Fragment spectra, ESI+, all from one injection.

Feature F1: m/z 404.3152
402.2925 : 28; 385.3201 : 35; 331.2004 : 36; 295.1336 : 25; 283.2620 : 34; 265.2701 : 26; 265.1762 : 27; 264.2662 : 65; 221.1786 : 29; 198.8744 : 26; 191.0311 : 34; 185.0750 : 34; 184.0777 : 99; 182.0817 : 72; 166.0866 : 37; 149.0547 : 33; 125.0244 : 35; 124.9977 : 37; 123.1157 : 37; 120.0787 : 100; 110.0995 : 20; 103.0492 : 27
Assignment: Ion formula probably C25H42NO3+. Elutes at 8.8 min.

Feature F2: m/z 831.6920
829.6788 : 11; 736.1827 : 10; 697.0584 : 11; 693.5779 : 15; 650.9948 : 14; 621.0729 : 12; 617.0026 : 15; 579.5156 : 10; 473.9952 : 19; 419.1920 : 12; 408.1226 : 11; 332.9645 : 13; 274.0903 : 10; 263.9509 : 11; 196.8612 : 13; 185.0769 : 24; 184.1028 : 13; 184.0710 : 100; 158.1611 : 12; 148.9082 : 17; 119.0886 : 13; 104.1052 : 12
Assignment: Ion formula probably C47H96N2O7P+. Elutes at 7.2 min.

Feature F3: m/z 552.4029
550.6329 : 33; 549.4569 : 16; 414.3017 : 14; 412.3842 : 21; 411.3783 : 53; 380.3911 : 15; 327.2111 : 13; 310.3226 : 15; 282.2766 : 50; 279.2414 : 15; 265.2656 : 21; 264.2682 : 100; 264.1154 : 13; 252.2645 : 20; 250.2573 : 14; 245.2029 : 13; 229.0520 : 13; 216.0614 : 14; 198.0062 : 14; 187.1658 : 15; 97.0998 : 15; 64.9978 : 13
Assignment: Ion formula probably C28H59NO7P+. Elutes at 9.3 min.

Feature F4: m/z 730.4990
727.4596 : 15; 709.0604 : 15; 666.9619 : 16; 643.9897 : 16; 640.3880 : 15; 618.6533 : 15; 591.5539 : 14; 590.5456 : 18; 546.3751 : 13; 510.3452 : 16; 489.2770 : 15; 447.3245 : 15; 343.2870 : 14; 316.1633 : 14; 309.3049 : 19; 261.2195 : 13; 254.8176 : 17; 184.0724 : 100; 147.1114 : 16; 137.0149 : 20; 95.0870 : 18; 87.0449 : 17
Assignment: A weak lead: PS 33:1, C39H74NO10P, [M+H-H2O]+. A better scan would help confirm this. (p = 0.66). Elutes at 7.4 min.
Peaks: 87.0449: C4H7O2+; 184.0724: C5H15NO4P+; 261.2195: C18H29O+; 447.3245: C24H48O5P+; 546.3751: C25H57NO9P+ loss of C14H16

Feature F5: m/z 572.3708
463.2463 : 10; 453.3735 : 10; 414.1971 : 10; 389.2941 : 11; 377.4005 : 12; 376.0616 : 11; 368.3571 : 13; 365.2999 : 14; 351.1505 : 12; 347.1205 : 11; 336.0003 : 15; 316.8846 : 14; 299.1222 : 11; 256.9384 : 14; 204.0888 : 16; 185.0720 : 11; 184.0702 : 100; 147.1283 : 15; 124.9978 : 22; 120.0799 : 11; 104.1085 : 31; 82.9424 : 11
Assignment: Composition C30H55NO7P+; not identified further. Elutes at 7.0 min.

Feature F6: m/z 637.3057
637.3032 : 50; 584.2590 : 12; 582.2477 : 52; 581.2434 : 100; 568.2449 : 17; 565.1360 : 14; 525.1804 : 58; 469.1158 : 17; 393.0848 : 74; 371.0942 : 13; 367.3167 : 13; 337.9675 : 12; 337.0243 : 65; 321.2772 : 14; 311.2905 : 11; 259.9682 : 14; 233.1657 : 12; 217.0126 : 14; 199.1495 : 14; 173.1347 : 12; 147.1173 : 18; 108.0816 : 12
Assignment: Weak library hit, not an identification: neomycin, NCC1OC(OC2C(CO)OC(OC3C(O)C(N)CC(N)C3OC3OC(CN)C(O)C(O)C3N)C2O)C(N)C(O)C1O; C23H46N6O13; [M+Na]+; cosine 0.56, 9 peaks. Neutral losses: C4H8 to 581.2434. Low-mass fragments fit 147.1173 C11H15+, 108.0816 C7H10N+. Elutes at 8.7 min.

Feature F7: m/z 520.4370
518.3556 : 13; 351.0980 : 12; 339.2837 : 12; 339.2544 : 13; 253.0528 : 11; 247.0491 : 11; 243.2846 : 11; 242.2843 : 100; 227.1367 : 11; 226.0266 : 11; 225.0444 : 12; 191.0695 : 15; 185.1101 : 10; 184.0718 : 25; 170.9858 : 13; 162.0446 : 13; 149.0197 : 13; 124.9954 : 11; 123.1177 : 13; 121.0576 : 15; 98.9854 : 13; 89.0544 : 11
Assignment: Ion formula probably C32H58NO4+. Elutes at 7.3 min.

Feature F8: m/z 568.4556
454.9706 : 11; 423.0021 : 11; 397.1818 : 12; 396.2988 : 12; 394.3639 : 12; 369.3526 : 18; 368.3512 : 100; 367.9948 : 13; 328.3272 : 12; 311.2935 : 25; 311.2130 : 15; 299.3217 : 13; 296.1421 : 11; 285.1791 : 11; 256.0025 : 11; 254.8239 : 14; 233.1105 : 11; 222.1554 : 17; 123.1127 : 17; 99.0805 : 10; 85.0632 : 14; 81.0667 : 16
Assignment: Ion formula probably C33H62NO6+. A better scan would help confirm this. Much of the strong signal is not assigned to this ion. Elutes at 8.5 min.

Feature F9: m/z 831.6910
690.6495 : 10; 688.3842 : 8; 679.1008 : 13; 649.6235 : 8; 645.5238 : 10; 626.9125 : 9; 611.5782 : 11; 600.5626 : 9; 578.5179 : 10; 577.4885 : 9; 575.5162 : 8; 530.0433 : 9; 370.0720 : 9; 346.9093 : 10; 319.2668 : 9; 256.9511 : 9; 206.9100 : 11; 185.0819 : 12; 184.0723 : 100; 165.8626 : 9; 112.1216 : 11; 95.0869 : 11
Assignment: Ion formula probably C47H96N2O7P+. Elutes at 7.7 min.
Peaks: 95.0869: C7H11+; 184.0723: C5H15NO4P+; 185.0819: C9H13O4+; 575.5162: C34H72O4P+; 645.5238: C37H74O6P+ loss of C10H22N2O; 690.6495: C41H89NO4P+ loss of C6H7NO3

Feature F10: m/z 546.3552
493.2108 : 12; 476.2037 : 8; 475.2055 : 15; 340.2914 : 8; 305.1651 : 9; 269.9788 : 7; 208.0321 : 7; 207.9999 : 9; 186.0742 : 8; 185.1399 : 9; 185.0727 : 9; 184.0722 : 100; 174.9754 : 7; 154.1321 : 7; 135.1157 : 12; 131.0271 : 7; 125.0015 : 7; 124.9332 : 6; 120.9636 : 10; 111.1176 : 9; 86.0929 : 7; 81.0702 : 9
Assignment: Ion C28H53NO7P+, likely [M+H]+ of C28H52NO7P; structure open. (p = 0.76). Elutes at 6.7 min.
Peaks: 81.0702: C6H9+; 111.1176: C8H15+; 135.1157: C10H15+; 184.0722: C5H15NO4P+; 207.9999: C5H7NO6P+

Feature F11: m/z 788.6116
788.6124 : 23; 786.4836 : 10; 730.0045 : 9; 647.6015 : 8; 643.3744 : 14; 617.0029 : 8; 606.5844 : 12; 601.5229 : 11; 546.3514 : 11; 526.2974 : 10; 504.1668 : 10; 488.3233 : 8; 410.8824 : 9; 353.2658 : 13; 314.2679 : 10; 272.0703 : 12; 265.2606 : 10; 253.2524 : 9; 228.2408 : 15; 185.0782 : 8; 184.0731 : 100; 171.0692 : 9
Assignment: A weak lead: PC 36:1, C44H86NO8P, [M+H]+. (p = 0.58). Elutes at 7.5 min.
Peaks: 184.0731: C5H15NO4P+; 253.2524: C17H33O+; 314.2679: C18H36NO3+; 353.2658: C21H37O4+; 546.3514: C28H53NO7P+; 606.5844: C39H76NO3+ loss of C5H11O5P; 647.6015: C42H79O4+ loss of C2H8NO4P; 788.6124: precursor

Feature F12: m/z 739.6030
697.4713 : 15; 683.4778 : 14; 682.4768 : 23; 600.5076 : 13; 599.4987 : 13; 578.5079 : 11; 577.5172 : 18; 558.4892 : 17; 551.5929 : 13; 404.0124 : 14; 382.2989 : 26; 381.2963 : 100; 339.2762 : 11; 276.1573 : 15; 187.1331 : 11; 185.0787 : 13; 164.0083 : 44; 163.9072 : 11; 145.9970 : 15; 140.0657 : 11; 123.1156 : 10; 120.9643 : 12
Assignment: Ion formula probably C42H84NaO8+. A better scan would help confirm this. (p = 0.86). Elutes at 9.2 min.
Peaks: 185.0787: C7H14NaO4+; 187.1331: C10H19O3+; 381.2963: C21H42NaO4+; 577.5172: C35H70NaO4+ loss of C7H14O4

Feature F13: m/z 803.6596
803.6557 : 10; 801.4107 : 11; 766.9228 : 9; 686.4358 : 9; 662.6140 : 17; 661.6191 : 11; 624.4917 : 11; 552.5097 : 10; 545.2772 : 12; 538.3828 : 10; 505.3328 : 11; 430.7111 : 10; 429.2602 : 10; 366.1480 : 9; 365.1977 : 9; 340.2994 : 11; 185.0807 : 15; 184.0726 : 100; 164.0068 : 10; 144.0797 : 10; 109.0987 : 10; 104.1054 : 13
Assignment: Composition C45H92N2O7P+; not identified further. A better scan would help confirm this. (p = 0.93). Elutes at 8.1 min.
Peaks: 144.0797: C10H10N+; 184.0726: C5H15NO4P+; 185.0807: C9H13O4+; 340.2994: C24H38N+; 505.3328: C26H50O7P+; 538.3828: C27H57NO7P+; 624.4917: C33H71NO7P+ loss of C12H21N; 803.6557: precursor

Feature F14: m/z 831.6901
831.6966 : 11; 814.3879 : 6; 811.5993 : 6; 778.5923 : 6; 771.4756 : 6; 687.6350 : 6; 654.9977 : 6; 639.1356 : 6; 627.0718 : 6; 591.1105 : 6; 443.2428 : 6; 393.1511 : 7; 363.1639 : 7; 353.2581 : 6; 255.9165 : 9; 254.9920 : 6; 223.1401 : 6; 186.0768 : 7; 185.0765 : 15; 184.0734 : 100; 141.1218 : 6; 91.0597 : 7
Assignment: Ion formula probably C47H96N2O7P+. A better scan would help confirm this. (p = 0.72). Elutes at 8.2 min.
Peaks: 184.0734: C5H15NO4P+; 831.6966: precursor

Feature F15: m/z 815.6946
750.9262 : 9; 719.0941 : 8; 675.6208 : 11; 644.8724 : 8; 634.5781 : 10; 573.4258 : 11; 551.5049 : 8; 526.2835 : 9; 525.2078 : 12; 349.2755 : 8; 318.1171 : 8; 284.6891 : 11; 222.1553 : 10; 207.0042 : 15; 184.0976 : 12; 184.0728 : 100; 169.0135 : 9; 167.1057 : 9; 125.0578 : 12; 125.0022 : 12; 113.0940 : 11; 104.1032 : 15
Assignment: A weak lead: SM 42:1;O2, C47H95N2O6P, [M+H]+. (p = 0.63). Elutes at 7.2 min.
Peaks: 167.1057: C10H15O2+; 184.0728: C5H15NO4P+; 184.0976: C9H14NO3+; 573.4258: C32H62O6P+

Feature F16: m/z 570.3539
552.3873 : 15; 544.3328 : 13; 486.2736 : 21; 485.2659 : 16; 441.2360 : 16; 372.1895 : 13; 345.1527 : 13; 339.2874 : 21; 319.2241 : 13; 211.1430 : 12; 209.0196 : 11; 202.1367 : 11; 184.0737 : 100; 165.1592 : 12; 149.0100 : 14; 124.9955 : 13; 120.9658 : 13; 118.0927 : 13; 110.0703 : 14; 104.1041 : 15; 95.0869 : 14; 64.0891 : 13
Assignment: A weak lead: LPC 22:5, C30H52NO7P, [M+H]+. (p = 0.58). Elutes at 6.9 min.
Peaks: 95.0869: C7H11+; 184.0737: C5H15NO4P+; 209.0196: C6H10O6P+; 339.2874: C21H39O3+; 485.2659: C25H42O7P+ loss of C5H11N

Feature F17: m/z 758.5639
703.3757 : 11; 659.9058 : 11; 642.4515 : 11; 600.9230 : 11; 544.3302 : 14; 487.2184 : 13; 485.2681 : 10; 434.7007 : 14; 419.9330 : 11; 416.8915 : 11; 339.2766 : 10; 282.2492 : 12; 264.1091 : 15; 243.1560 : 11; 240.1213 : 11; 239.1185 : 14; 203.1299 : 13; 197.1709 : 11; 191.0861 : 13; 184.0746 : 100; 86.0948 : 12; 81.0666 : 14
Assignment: Probably PC 34:2, C42H80NO8P, as [M+H]+. A better scan would help confirm this. (p = 0.88). Elutes at 6.9 min.
Peaks: 191.0861: C15H11+; 240.1213: C12H18NO4+; 642.4515: C35H65NO7P+ loss of C7H16O

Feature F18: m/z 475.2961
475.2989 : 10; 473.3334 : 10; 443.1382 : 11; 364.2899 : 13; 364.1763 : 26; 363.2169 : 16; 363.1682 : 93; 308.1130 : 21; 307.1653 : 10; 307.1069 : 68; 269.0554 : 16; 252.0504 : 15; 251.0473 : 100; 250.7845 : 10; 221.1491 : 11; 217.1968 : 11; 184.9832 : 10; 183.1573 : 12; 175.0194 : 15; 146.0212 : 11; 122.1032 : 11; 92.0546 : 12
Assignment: Ion formula probably C28H44O4P+. Much of the strong signal is not assigned to this ion. Elutes at 8.2 min.

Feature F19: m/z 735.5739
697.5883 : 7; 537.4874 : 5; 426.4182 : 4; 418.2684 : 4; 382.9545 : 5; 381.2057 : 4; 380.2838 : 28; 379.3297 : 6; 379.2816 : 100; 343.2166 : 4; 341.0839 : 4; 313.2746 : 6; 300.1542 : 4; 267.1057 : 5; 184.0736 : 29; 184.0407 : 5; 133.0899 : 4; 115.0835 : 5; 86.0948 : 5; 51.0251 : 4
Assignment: Ion formula probably C42H80NaO8+. A better scan would help confirm this. (p = 0.79). Elutes at 8.6 min.
Peaks: 267.1057: C10H19O8+; 313.2746: C19H37O3+

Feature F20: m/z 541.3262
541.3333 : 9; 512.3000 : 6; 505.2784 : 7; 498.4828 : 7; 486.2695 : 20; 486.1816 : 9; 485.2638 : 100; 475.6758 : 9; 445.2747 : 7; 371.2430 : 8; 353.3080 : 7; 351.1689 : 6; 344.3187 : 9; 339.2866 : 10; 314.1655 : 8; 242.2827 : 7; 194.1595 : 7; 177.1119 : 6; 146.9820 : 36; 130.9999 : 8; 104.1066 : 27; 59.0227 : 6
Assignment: Neutral losses: C4H8 to 485.2638. Low-mass fragments fit 104.1066 C5H14NO+. Commonly read as 104.1066 (choline), though other structures fit. Elutes at 6.9 min.

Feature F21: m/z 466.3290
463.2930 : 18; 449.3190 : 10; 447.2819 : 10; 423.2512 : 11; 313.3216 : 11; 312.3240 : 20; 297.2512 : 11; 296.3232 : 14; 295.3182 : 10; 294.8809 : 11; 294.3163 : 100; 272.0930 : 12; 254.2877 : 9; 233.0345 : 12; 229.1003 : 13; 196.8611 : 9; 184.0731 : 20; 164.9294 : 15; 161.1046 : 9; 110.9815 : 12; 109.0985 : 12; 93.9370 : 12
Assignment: Composition C23H49NO6P+; not identified further. Elutes at 7.6 min.

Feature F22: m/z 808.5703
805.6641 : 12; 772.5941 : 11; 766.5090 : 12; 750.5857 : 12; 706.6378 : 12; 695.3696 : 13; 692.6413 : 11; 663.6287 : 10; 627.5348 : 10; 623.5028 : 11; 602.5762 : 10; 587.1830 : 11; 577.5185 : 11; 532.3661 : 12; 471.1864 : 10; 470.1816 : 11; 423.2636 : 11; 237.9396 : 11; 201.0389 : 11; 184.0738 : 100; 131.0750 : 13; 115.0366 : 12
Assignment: Ion C42H83NO11P+, likely [M+H]+ of C42H82NO11P; structure open. (p = 0.76). Elutes at 7.8 min.
Peaks: 184.0738: C5H15NO4P+; 201.0389: C8H9O6+; 237.9396: C4HNO9P+; 423.2636: C24H40O4P+; 470.1816: C18H33NO11P+; 577.5185: C37H69O4+; 627.5348: C41H71O4+ loss of CH12NO7P
Chance of each structure: 44% CCCCCCCCCCCCCCCC(=O)OCC(COP(=O)([O-])OCC[N+](C)(C)C)OC(=O)CCCCCCCC1OOC(CCCCCCCC)O1 as [M+H]+; 4% CCCCCCCCCCCCCCCC(=O)OCC(COP(=O)(O)OCC[N+](C)(C)C)OC(=O)CCCCCCCC1OOOC1CCCCCCCC as [M]+; 52% other

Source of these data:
Organism listed for the study: Homo sapiens
MS platform: maXis
Preparation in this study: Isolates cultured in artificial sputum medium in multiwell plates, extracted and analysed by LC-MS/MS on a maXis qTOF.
Medium: artificial sputum medium
Material: culture
Title: CF Strains ASM Media
